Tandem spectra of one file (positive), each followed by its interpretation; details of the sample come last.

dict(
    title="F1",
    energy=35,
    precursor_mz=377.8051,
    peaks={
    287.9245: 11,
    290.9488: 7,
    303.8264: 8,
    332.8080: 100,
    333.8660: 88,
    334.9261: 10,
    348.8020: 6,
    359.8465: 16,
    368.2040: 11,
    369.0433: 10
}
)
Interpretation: Reads as inorganic or metal-containing ion. (p = 0.65). Observed at 27 s.

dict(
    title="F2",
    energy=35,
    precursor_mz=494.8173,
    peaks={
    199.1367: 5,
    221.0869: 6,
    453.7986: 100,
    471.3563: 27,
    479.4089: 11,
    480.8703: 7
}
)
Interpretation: Reads as inorganic or metal-containing ion. (p = 0.65). Observed at 305 s.

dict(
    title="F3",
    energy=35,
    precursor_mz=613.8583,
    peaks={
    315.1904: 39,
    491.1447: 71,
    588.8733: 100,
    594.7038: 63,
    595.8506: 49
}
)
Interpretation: Reads as inorganic or metal-containing ion. (p = 0.65). Observed at 457 s.

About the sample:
Listed for the study as a whole: Petroselinum crispum, blank sample
MS platform: LTQ-FT (Thermo Fisher Scientific)
This injection: cultivar: Paramount; treatment: cultivation shelf grown, 34S labeled; tissue: shoot; organism: Petroselinum crispum
Study: LC-MS analysis of parsley
